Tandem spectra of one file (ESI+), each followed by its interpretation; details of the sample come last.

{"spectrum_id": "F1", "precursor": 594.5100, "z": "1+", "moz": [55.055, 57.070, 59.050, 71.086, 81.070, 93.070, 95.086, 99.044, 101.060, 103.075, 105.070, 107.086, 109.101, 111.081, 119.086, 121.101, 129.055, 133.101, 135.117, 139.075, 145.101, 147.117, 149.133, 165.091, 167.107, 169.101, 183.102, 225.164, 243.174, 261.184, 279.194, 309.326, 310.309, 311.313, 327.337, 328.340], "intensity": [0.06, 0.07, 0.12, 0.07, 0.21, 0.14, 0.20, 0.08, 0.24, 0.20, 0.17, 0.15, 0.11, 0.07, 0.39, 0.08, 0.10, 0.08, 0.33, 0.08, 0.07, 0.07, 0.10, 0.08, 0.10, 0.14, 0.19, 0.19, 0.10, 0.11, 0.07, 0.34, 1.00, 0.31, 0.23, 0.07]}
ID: Ion formula probably C36H68NO5+. A better scan would help confirm this. Retention 418 s.
Fragment ions: 261.184 = C17H25O2+; 243.174 = C17H23O+; 225.164 = C17H21+; 183.102 = C10H15O3+; 169.101 = C13H13+; 167.107 = C10H15O2+; 165.091 = C10H13O2+; 149.133 = C11H17+; 147.117 = C11H15+; 145.101 = C11H13+; 139.075 = C8H11O2+; 135.117 = C10H15+; 129.055 = C6H9O3+; 119.086 = C9H11+; 111.081 = C7H11O+; 109.101 = C8H13+; 107.086 = C8H11+; 105.070 = C8H9+; 103.075 = C5H11O2+; 101.060 = C5H9O2+; 99.044 = C5H7O2+; 95.086 = C7H11+; 93.070 = C7H9+; 81.070 = C6H9+; 71.086 = C5H11+; 59.050 = C3H7O+; 57.070 = C4H9+; 55.055 = C4H7+

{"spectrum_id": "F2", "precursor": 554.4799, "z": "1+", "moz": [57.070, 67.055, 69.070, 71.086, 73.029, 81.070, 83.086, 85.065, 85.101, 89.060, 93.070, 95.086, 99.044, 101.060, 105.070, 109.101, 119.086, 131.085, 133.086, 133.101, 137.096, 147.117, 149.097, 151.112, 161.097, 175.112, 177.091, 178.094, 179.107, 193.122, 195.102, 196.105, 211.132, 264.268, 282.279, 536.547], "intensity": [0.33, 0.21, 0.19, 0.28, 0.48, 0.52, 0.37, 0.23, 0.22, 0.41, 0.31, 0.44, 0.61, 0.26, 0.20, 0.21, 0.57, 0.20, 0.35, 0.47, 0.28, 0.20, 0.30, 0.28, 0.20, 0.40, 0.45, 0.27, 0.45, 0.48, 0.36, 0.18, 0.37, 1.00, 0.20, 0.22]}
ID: [M+H]+ of C33H63NO5; a weak lead is CC(C)CCCCCCCCCCCC(=O)OC(CCCCCCCCCCC(C)C)CC(=O)NCC(=O)O or something close to it. A better scan would help confirm this. Retention 419 s.
Candidates for C33H63NO5 [M+H]+, with the chance of each: 0.12 Topostin B-553, CCCCCCCCCCCCCC(CC(=O)NCC(=O)O)OC(=O)CCCCCCCCCCCC(C)C; 0.10 CC(C)CCCCCCCCCCCC(=O)OC(CCCCCCCCCCC(C)C)CC(=O)NCC(=O)O; 0.78 none of these
Fragment ions: 282.279 = C18H36NO+; 264.268 = C18H34N+; 211.132 = C12H19O3+; 195.102 = C11H15O3+; 193.122 = C12H17O2+; 179.107 = C11H15O2+; 177.091 = C11H13O2+; 175.112 = C12H15O+; 161.097 = C11H13O+; 151.112 = C10H15O+; 149.097 = C10H13O+; 147.117 = C11H15+; 137.096 = C9H13O+; 131.085 = C10H11+; 119.086 = C9H11+; 109.101 = C8H13+; 105.070 = C8H9+; 101.060 = C5H9O2+; 99.044 = C5H7O2+; 95.086 = C7H11+; 93.070 = C7H9+; 85.101 = C6H13+; 85.065 = C5H9O+; 83.086 = C6H11+; 81.070 = C6H9+; 73.029 = C3H5O2+; 71.086 = C5H11+; 69.070 = C5H9+; 67.055 = C5H7+; 57.070 = C4H9+

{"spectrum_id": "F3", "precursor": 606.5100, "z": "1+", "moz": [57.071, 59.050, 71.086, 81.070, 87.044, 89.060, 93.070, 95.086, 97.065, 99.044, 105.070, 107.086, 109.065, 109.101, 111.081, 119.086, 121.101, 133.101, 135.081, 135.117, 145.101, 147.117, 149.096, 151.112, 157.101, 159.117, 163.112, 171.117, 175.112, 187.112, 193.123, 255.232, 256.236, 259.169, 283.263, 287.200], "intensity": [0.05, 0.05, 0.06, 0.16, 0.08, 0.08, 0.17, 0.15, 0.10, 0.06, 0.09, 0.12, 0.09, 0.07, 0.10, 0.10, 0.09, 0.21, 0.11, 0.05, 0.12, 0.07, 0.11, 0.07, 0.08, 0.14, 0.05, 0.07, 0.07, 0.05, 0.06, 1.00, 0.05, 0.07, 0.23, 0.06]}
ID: Ion C37H68NO5+, likely [M+NH4]+ of C37H64O5; structure open. Retention 420 s.
Fragment ions: 287.200 = C19H27O2+; 283.263 = C18H35O2+; 259.169 = C17H23O2+; 255.232 = C16H31O2+; 193.123 = C12H17O2+; 187.112 = C13H15O+; 175.112 = C12H15O+; 171.117 = C13H15+; 163.112 = C11H15O+; 159.117 = C12H15+; 157.101 = C12H13+; 151.112 = C10H15O+; 149.096 = C10H13O+; 147.117 = C11H15+; 145.101 = C11H13+; 135.117 = C10H15+; 135.081 = C9H11O+; 119.086 = C9H11+; 111.081 = C7H11O+; 109.101 = C8H13+; 109.065 = C7H9O+; 107.086 = C8H11+; 105.070 = C8H9+; 99.044 = C5H7O2+; 97.065 = C6H9O+; 95.086 = C7H11+; 93.070 = C7H9+; 87.044 = C4H7O2+; 81.070 = C6H9+; 71.086 = C5H11+; 59.050 = C3H7O+; 57.071 = C4H9+

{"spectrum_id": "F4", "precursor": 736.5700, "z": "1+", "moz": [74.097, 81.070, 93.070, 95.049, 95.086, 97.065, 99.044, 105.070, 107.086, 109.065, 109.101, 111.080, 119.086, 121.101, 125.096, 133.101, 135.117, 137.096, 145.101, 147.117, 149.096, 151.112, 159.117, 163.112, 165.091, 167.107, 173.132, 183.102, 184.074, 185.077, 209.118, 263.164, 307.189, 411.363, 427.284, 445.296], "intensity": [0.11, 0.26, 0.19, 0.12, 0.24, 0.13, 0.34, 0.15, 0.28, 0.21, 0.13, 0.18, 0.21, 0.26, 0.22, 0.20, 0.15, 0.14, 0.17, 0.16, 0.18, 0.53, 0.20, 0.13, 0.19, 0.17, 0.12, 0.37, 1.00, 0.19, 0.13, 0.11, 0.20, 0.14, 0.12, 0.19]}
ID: Small ions: 173.132 C13H17+, 159.117 C12H15+, 151.112 C10H15O+, 149.096 C10H13O+, 147.117 C11H15+, 145.101 C11H13+, 135.117 C10H15+, 119.086 C9H11+, 109.101 C8H13+, 109.065 C7H9O+, 107.086 C8H11+, 105.070 C8H9+, 99.044 C5H7O2+, 97.065 C6H9O+, 95.086 C7H11+, 95.049 C6H7O+, 93.070 C7H9+, 81.070 C6H9+, 74.097 C4H12N+. Retention 420 s.

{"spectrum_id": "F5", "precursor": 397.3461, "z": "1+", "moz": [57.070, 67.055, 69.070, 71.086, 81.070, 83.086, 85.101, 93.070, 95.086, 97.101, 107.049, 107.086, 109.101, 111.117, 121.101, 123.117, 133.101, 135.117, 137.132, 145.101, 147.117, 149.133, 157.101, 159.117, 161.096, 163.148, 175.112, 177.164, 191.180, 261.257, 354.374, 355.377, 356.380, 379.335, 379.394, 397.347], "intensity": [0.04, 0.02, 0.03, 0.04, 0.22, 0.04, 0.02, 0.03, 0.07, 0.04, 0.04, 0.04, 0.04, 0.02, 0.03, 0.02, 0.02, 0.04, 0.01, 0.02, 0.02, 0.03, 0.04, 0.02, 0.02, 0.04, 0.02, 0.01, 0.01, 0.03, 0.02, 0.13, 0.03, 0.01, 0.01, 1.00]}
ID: Ion C28H45O+, likely [M+H]+ of C28H44O; structure open. Retention 421 s.
Candidates for C28H44O [M+H]+, with the chance of each: 0.10 campesta-3,5-dien-7-one, CC(C)C(C)CCC(C)C1CCC2C3C(=O)C=C4C=CCCC4(C)C3CCC12C; 0.90 none of these
Fragment ions: 397.347 = precursor; 379.335 = C28H43+ (H2O lost); 261.257 = C19H33+ (C9H12O lost); 191.180 = C14H23+; 177.164 = C13H21+; 175.112 = C12H15O+; 163.148 = C12H19+; 161.096 = C11H13O+; 159.117 = C12H15+; 157.101 = C12H13+; 149.133 = C11H17+; 147.117 = C11H15+; 145.101 = C11H13+; 137.132 = C10H17+; 135.117 = C10H15+; 123.117 = C9H15+; 111.117 = C8H15+; 109.101 = C8H13+; 107.086 = C8H11+; 107.049 = C7H7O+; 97.101 = C7H13+; 95.086 = C7H11+; 93.070 = C7H9+; 85.101 = C6H13+; 83.086 = C6H11+; 81.070 = C6H9+; 71.086 = C5H11+; 69.070 = C5H9+; 67.055 = C5H7+; 57.070 = C4H9+

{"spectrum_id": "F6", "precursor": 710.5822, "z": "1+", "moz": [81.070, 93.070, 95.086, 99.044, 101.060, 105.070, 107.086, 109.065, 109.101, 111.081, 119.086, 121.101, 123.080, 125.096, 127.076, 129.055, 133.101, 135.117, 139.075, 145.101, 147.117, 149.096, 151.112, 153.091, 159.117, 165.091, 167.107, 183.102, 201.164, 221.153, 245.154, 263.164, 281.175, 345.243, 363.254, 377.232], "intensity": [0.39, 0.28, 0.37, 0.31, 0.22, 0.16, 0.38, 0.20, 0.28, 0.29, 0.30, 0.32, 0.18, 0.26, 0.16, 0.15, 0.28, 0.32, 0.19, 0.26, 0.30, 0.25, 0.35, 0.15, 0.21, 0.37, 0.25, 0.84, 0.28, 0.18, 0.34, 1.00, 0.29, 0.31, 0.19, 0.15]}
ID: Small ions: 159.117 C12H15+, 151.112 C10H15O+, 147.117 C11H15+, 145.101 C11H13+, 135.117 C10H15+, 129.055 C6H9O3+, 127.076 C7H11O2+, 119.086 C9H11+, 111.081 C7H11O+, 109.101 C8H13+, 107.086 C8H11+, 105.070 C8H9+, 101.060 C5H9O2+, 99.044 C5H7O2+, 95.086 C7H11+, 93.070 C7H9+, 81.070 C6H9+. Retention 421 s.

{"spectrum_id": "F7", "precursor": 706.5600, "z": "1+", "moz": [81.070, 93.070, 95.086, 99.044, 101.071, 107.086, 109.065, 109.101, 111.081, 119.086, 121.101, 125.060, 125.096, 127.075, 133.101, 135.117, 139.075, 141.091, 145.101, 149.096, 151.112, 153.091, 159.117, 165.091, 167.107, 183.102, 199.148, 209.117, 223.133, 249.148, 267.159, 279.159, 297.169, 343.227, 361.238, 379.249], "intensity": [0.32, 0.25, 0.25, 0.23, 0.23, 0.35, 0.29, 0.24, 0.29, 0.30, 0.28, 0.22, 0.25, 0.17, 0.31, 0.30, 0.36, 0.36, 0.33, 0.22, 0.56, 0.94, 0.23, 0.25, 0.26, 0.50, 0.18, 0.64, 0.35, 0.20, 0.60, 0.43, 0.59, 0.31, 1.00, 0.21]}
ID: Candidate ion formulas, none certain: C42H76NO7+ (100% of fragment height). If right, neutral C42H75NO7, [M+H]+. Under C42H76NO7+: fragment formulas: 379.249 C22H35O5+, 361.238 C22H33O4+, 343.227 C22H31O3+, 297.169 C16H25O5+, 279.159 C16H23O4+, 267.159 C15H23O4+, 249.148 C15H21O3+, 223.133 C13H19O3+, 209.117 C12H17O3+, 199.148 C15H19+, 183.102 C10H15O3+, 167.107 C10H15O2+, 165.091 C10H13O2+, 159.117 C12H15+, 153.091 C9H13O2+, 151.112 C10H15O+, 149.096 C10H13O+, 145.101 C11H13+, 141.091 C8H13O2+, 139.075 C8H11O2+, 135.117 C10H15+, 127.075 C7H11O2+, 125.060 C7H9O2+, 119.086 C9H11+, 111.081 C7H11O+, 109.101 C8H13+, 109.065 C7H9O+, 107.086 C8H11+, 99.044 C5H7O2+, 95.086 C7H11+, 93.070 C7H9+, 81.070 C6H9+. Retention 422 s.

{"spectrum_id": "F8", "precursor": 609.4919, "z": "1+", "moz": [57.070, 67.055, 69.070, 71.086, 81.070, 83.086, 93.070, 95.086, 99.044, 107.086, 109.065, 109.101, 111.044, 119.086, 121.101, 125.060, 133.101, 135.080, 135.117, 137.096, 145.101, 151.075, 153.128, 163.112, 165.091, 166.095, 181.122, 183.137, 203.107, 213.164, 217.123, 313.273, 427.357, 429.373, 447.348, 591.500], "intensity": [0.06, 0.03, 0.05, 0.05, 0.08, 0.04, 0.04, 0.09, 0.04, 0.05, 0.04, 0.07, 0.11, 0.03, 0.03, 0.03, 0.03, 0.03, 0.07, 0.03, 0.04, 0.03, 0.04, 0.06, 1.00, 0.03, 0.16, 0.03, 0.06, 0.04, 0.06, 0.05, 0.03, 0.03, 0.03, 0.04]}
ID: Candidate ion formulas, none certain: C33H69O9+ (97% of fragment height). Small ions: 135.117 C10H15+, 109.101 C8H13+, 107.086 C8H11+, 95.086 C7H11+, 81.070 C6H9+, 57.070 C4H9+. Retention 422 s.

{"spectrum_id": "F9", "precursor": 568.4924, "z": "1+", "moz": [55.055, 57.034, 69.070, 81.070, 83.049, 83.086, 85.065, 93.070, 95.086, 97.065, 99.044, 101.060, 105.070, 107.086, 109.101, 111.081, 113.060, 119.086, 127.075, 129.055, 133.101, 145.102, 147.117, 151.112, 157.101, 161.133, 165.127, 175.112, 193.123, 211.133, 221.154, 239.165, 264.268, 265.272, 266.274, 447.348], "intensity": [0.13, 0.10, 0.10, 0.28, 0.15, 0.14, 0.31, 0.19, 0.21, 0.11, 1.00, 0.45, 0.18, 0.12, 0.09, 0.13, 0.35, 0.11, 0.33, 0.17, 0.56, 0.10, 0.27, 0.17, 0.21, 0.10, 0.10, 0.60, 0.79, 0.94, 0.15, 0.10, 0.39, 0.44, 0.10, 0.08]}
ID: Candidate ion formulas, none certain: C34H66NO5+ (95% of fragment height). If right, neutral C34H62O5, [M+NH4]+. Under C34H66NO5+: assigned ions: 264.268 C18H34N+, 239.165 C14H23O3+, 221.154 C14H21O2+, 211.133 C12H19O3+, 193.123 C12H17O2+, 175.112 C12H15O+, 165.127 C11H17O+, 161.133 C12H17+, 157.101 C12H13+, 151.112 C10H15O+, 147.117 C11H15+, 145.102 C11H13+, 129.055 C6H9O3+, 127.075 C7H11O2+, 119.086 C9H11+, 113.060 C6H9O2+, 111.081 C7H11O+, 109.101 C8H13+, 107.086 C8H11+, 105.070 C8H9+, 101.060 C5H9O2+, 99.044 C5H7O2+, 97.065 C6H9O+, 95.086 C7H11+, 93.070 C7H9+, 85.065 C5H9O+, 83.086 C6H11+, 83.049 C5H7O+, 81.070 C6H9+, 69.070 C5H9+, 57.034 C3H5O+, 55.055 C4H7+. Retention 422 s.

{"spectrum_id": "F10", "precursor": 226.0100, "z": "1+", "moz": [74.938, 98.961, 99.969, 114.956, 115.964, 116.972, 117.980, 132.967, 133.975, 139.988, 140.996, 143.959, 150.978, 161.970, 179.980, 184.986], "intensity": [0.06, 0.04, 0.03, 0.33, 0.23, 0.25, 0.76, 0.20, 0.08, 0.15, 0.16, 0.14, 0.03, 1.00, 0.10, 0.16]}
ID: Likely inorganic or metal-containing ion. Retention 422 s.

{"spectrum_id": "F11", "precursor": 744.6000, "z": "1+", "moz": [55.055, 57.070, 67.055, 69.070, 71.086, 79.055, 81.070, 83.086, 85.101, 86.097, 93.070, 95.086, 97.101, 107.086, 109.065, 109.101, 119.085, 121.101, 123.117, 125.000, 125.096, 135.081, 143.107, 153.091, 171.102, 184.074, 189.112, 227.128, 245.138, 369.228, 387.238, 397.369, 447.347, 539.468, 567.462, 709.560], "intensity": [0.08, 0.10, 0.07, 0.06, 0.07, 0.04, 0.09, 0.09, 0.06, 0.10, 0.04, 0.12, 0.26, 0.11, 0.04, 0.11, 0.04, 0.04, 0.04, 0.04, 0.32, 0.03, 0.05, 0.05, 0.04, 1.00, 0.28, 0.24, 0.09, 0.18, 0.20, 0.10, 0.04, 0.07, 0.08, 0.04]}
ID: Small ions: 109.101 C8H13+, 107.086 C8H11+, 97.101 C7H13+, 95.086 C7H11+, 86.097 C5H12N+, 85.101 C6H13+, 83.086 C6H11+, 81.070 C6H9+, 71.086 C5H11+, 69.070 C5H9+, 67.055 C5H7+, 57.070 C4H9+, 55.055 C4H7+. Retention 423 s.

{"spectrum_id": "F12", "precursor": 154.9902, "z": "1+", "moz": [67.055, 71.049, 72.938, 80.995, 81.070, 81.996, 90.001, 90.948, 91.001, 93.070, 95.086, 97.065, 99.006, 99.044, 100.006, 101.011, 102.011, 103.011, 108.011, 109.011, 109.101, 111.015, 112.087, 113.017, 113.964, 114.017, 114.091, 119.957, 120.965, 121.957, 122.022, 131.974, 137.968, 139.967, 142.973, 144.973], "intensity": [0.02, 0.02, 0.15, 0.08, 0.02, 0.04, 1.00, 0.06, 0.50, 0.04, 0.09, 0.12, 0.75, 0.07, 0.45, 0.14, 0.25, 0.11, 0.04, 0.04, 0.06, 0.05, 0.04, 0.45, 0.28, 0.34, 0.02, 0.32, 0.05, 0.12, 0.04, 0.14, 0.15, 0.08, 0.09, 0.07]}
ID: No annotation. Retention 424 s.

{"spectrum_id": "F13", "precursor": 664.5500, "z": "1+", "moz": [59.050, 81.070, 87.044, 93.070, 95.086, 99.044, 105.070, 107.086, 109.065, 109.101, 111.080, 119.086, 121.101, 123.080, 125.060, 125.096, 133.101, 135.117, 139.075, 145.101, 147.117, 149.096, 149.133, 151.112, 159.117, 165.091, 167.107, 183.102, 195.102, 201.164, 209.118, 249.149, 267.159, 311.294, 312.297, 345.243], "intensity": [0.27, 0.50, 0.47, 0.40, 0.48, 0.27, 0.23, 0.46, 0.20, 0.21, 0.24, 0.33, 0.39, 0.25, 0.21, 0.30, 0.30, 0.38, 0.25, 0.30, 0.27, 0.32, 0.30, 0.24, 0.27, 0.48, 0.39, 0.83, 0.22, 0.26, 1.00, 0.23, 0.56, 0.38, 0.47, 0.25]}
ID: Ion formula probably C40H74NO6+. Retention 424 s.
Fragment ions: 345.243 = C22H33O3+; 311.294 = C20H39O2+; 267.159 = C15H23O4+; 249.149 = C15H21O3+; 209.118 = C12H17O3+; 201.164 = C15H21+; 195.102 = C11H15O3+; 183.102 = C10H15O3+; 167.107 = C10H15O2+; 165.091 = C10H13O2+; 159.117 = C12H15+; 151.112 = C10H15O+; 149.133 = C11H17+; 149.096 = C10H13O+; 147.117 = C11H15+; 145.101 = C11H13+; 139.075 = C8H11O2+; 135.117 = C10H15+; 125.060 = C7H9O2+; 119.086 = C9H11+; 111.080 = C7H11O+; 109.101 = C8H13+; 109.065 = C7H9O+; 107.086 = C8H11+; 105.070 = C8H9+; 99.044 = C5H7O2+; 95.086 = C7H11+; 93.070 = C7H9+; 87.044 = C4H7O2+; 81.070 = C6H9+; 59.050 = C3H7O+

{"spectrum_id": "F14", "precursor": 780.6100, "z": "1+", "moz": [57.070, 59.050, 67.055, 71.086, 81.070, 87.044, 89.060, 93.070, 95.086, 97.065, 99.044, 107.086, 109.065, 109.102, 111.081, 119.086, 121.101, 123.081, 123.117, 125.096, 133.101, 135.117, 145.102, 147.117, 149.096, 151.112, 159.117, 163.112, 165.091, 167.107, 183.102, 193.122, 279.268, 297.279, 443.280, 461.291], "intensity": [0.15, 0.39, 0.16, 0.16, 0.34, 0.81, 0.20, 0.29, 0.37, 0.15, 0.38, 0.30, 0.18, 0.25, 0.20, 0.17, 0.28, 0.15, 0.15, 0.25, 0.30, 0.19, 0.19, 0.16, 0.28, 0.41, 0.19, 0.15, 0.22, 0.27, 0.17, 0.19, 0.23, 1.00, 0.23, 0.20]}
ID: Small ions: 159.117 C12H15+, 151.112 C10H15O+, 147.117 C11H15+, 145.102 C11H13+, 135.117 C10H15+, 123.117 C9H15+, 119.086 C9H11+, 111.081 C7H11O+, 109.102 C8H13+, 109.065 C7H9O+, 107.086 C8H11+, 99.044 C5H7O2+, 95.086 C7H11+, 93.070 C7H9+, 89.060 C4H9O2+, 87.044 C4H7O2+, 81.070 C6H9+, 71.086 C5H11+, 67.055 C5H7+, 59.050 C3H7O+, 57.070 C4H9+. Possible markers: 89.060 (polyethylene glycol unit). Retention 425 s.

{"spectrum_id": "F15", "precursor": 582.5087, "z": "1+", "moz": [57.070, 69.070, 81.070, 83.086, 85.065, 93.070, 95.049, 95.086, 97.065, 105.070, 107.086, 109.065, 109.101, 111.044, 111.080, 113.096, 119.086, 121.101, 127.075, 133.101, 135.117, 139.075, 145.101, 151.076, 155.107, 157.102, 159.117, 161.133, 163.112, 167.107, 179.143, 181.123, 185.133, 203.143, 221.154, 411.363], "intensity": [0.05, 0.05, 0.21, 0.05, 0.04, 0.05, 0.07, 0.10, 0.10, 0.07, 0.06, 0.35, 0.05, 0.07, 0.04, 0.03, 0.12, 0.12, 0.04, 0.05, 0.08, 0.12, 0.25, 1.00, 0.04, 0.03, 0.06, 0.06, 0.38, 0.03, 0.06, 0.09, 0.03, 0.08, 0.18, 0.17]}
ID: Candidate ion formulas, none certain: C35H68NO5+ (95% of fragment height). If right, neutral C35H64O5, [M+NH4]+. Under C35H68NO5+: fragments: 221.154 C14H21O2+, 203.143 C14H19O+, 181.123 C11H17O2+, 179.143 C12H19O+, 163.112 C11H15O+, 161.133 C12H17+, 159.117 C12H15+, 155.107 C9H15O2+, 151.076 C9H11O2+, 145.101 C11H13+, 139.075 C8H11O2+, 135.117 C10H15+, 127.075 C7H11O2+, 119.086 C9H11+, 111.044 C6H7O2+, 109.101 C8H13+, 109.065 C7H9O+, 107.086 C8H11+, 105.070 C8H9+, 97.065 C6H9O+, 95.086 C7H11+, 95.049 C6H7O+, 93.070 C7H9+, 83.086 C6H11+, 81.070 C6H9+, 69.070 C5H9+, 57.070 C4H9+. Retention 425 s.

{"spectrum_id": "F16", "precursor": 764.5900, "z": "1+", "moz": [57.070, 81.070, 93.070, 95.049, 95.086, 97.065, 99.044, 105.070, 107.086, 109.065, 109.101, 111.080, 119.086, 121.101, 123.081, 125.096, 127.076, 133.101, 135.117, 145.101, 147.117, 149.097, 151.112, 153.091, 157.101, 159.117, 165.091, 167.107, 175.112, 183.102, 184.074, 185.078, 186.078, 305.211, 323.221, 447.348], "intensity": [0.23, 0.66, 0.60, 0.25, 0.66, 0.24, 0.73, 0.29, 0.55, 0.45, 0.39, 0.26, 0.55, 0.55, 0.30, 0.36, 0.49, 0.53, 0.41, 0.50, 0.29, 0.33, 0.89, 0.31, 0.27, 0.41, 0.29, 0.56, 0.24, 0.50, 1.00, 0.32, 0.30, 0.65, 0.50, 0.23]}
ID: Small ions: 159.117 C12H15+, 157.101 C12H13+, 149.097 C10H13O+, 147.117 C11H15+, 145.101 C11H13+, 135.117 C10H15+, 127.076 C7H11O2+, 119.086 C9H11+, 109.101 C8H13+, 109.065 C7H9O+, 107.086 C8H11+, 105.070 C8H9+, 99.044 C5H7O2+, 95.086 C7H11+, 95.049 C6H7O+, 93.070 C7H9+, 81.070 C6H9+, 57.070 C4H9+. Retention 425 s.

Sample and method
Organism: Homo sapiens
Mass spectrometer: Q Exactive
Run details: method: C18 positive ESI, Q Exactive; material: vagina; clinical group: healthy; extract: ethanol-water (9:1)
Data set: Amerindians UrbanizationGradient
Tags: feces, urine, skin, urban
